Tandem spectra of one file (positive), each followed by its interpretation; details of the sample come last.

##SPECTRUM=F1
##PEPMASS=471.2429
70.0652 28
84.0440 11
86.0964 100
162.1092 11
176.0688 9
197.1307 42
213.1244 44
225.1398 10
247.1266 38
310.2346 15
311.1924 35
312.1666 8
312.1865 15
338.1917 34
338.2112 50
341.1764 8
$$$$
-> Low-mass fragments fit 86.0964 C5H12N+, 84.0440 C4H6NO+, 70.0652 C4H8N+. Commonly read as 86.0964 (leucine or isoleucine immonium), 70.0652 (proline immonium), though other structures fit. Retention 11.6 min.

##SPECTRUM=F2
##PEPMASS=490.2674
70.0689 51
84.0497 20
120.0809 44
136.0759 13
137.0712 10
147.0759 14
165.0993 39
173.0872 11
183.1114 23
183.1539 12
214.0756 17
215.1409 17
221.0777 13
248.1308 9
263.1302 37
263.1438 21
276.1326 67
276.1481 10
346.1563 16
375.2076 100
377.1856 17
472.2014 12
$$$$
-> Ion C24H36N5O6+, likely [M+H]+ of C24H35N5O6; structure open. This scan alone may not settle the call. Retention 11.6 min.
Annotated peaks: m/z 120.0809 C8H10N+; m/z 136.0759 C8H10NO+; m/z 137.0712 C7H9N2O+; m/z 147.0759 C5H11N2O3+; m/z 165.0993 C4H13N4O3+; m/z 183.1114 C7H13N5O+•; m/z 215.1409 C13H17N3+•; m/z 221.0777 C7H13N2O6+; m/z 263.1302 C16H15N4+; m/z 263.1438 C19H19O+; m/z 346.1563 C21H20N3O2+ (C3H16N2O4 lost); m/z 375.2076 C22H25N5O+•; m/z 377.1856 C23H25N2O3+ (CH11N3O3 lost)
Candidates for C24H35N5O6 [M+H]+, with the chance of each: CC(C)C(NC(=O)C(CCC(N)=O)NC(=O)C(N)Cc1ccccc1)C(=O)N1CCCC1C(=O)O (in silico) (12%); other (88%)

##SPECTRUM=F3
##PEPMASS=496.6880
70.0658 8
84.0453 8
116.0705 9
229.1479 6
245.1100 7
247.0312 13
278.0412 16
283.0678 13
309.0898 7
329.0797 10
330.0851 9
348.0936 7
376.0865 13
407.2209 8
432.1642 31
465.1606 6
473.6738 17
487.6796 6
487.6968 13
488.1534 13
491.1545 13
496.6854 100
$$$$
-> Low-mass fragments fit 116.0705 C5H10NO2+, 84.0453 C4H6NO+, 70.0658 C4H8N+. Commonly read as 84.0453 (glutamate or glutamine fragment), 70.0658 (proline immonium), though other structures fit. Retention 11.6 min.

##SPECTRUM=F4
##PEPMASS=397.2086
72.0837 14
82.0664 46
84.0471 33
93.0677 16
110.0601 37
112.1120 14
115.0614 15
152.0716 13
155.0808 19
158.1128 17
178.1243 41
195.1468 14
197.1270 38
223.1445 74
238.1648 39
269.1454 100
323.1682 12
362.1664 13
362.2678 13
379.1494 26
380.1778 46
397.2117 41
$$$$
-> Low-mass fragments fit 152.0716 C8H10NO2+, 112.1120 C7H14N+. Retention 11.6 min.

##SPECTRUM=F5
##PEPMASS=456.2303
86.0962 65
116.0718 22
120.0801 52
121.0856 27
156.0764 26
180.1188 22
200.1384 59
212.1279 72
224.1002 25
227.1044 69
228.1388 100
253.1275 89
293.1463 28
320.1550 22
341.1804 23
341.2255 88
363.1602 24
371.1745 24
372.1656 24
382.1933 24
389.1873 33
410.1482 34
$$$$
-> Low-mass fragments fit 156.0764 C6H10N3O2+, 121.0856 C5H13O3+, 116.0718 C5H10NO2+, 86.0962 C5H12N+. Commonly read as 86.0962 (leucine or isoleucine immonium), though other structures fit. Retention 11.6 min.

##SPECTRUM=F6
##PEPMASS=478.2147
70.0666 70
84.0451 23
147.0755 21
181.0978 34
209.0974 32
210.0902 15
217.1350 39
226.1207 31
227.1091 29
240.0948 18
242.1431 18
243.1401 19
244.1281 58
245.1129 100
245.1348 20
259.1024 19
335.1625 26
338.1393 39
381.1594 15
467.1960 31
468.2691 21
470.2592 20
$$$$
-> Low-mass fragments fit 84.0451 C4H6NO+. Commonly read as 84.0451 (glutamate or glutamine fragment), though other structures fit. Retention 11.6 min.

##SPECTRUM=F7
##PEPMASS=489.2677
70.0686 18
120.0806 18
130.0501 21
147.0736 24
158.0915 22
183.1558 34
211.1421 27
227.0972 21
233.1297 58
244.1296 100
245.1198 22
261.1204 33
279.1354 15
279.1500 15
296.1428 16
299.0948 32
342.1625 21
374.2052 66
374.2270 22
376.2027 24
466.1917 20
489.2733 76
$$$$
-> Low-mass fragments fit 130.0501 C5H8NO3+, 120.0806 C8H10N+. Commonly read as 120.0806 (phenylalanine immonium), though other structures fit. Retention 11.6 min.

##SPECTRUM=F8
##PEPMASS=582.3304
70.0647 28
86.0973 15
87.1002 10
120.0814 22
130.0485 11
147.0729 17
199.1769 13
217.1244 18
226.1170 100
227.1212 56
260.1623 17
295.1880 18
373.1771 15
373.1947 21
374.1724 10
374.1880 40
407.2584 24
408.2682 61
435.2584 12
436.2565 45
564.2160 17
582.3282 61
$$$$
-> Low-mass fragments fit 120.0814 C8H10N+, 86.0973 C5H12N+, 70.0647 C4H8N+. Commonly read as 120.0814 (phenylalanine immonium), 86.0973 (leucine or isoleucine immonium), 70.0647 (proline immonium), though other structures fit. Retention 11.6 min.

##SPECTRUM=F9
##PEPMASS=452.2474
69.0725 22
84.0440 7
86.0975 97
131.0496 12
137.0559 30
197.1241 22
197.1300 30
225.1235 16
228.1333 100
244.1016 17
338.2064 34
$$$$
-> Low-mass fragments fit 86.0975 C5H12N+, 84.0440 C4H6NO+. Commonly read as 86.0975 (leucine or isoleucine immonium), though other structures fit. Retention 11.7 min.

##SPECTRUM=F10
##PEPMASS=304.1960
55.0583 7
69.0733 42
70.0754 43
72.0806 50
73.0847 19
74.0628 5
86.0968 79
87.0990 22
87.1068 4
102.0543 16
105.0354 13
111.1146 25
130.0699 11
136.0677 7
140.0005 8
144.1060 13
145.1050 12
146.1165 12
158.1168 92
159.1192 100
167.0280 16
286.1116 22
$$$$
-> Low-mass fragments fit 102.0543 C4H8NO2+, 86.0968 C5H12N+, 72.0806 C4H10N+. Commonly read as 86.0968 (leucine or isoleucine immonium), though other structures fit. Retention 11.7 min.

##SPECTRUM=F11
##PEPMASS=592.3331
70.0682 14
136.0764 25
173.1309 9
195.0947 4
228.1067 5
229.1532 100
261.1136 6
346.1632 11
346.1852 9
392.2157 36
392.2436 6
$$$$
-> Tentative composition C29H46N5O8+. Retention 11.7 min.
Annotated peaks: m/z 136.0764 C8H10NO+; m/z 392.2157 C15H30N5O7+; m/z 392.2436 C22H34NO5+
Candidates for C29H45N5O8 [M+H]+, with the chance of each: CC(C)CC(NC(=O)C1CCCN1C(=O)C(Cc1ccc(O)cc1)NC(=O)C(NC(=O)C(N)C(C)O)C(C)C)C(=O)O (in silico) (11%); other (89%)

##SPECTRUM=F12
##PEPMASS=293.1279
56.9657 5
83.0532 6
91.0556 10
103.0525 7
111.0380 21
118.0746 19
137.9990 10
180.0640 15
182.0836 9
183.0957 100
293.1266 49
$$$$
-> Tentative composition C18H17N2O2+. Much of the strong signal is not assigned to this ion. Retention 11.7 min.

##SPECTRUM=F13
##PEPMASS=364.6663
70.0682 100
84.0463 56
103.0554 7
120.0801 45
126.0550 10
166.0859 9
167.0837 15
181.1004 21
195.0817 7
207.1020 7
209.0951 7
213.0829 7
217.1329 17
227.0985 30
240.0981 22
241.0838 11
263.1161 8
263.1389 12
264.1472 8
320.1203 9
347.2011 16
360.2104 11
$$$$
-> Low-mass fragments fit 103.0554 C8H7+. Retention 11.8 min.

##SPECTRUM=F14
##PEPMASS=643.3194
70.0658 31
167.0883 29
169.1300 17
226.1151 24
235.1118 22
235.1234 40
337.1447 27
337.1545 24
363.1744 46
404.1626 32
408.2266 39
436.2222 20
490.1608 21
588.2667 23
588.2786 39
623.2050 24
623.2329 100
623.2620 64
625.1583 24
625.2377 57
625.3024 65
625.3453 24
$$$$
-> Low-mass fragments fit 70.0658 C4H8N+. Commonly read as 70.0658 (proline immonium), though other structures fit. Retention 11.8 min.

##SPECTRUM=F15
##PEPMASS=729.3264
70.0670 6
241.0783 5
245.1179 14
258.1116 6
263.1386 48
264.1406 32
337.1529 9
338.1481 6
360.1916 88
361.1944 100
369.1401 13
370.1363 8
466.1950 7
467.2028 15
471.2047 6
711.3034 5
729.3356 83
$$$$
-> Ion C34H46N7O11+, likely [M+H]+ of C34H45N7O11; structure open. What was isolated is the M+1 isotope of that ion. Retention 11.8 min.

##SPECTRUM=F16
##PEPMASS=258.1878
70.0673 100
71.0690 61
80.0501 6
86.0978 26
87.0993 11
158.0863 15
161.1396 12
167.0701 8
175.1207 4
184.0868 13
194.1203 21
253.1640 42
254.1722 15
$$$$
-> Low-mass fragments fit 80.0501 C5H6N+. Retention 11.9 min.

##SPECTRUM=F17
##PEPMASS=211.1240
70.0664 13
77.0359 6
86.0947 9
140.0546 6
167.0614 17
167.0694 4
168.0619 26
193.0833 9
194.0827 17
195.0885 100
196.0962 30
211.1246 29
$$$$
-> Tentative composition C14H15N2+. This scan alone may not settle the call. Much of the strong signal is not assigned to this ion. Retention 11.9 min.

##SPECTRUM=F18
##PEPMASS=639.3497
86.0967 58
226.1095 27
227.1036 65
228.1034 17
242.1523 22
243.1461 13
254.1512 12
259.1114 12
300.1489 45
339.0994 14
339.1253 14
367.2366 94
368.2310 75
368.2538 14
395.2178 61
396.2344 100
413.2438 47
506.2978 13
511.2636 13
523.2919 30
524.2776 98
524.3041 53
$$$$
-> Tentative composition C29H48N7O9+. What was isolated is the M+1 isotope of that ion. Retention 11.9 min.

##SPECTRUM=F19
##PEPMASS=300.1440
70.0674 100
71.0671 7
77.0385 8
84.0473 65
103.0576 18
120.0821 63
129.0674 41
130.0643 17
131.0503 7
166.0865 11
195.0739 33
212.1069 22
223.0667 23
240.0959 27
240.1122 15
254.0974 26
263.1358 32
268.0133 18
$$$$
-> Precursor loses C6H12O6 to 120.0821. Low-mass fragments fit 77.0385 C6H5+. Retention 11.9 min.

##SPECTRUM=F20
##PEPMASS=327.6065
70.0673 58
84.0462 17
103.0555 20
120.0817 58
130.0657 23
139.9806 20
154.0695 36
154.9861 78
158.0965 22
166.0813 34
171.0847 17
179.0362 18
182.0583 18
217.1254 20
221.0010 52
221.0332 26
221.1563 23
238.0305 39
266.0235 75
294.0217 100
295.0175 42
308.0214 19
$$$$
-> Low-mass fragments fit 120.0817 C8H10N+, 103.0555 C8H7+. Commonly read as 120.0817 (phenylalanine immonium), though other structures fit. Retention 11.9 min.

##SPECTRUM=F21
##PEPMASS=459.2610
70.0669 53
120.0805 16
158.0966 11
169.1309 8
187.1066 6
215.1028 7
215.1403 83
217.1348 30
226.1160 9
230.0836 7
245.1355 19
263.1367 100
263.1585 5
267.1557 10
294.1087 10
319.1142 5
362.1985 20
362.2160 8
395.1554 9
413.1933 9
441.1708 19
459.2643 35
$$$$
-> Low-mass fragments fit 158.0966 C11H12N+, 120.0805 C8H10N+. Commonly read as 120.0805 (phenylalanine immonium), though other structures fit. Retention 11.9 min.

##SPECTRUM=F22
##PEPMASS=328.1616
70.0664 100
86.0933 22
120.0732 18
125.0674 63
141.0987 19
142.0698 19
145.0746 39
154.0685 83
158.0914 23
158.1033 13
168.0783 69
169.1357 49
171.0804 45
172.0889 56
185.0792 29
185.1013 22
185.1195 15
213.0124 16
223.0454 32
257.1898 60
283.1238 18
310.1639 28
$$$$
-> Unassigned. Retention 12.0 min.

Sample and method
Source given for the study: vinegar
Instrument: Agilent 5977B,  TripleTOF5600
Material: commercial vinegar
Dataset: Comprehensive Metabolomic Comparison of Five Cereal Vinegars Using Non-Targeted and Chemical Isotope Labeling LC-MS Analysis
Tags: GC-MS, LC-MS
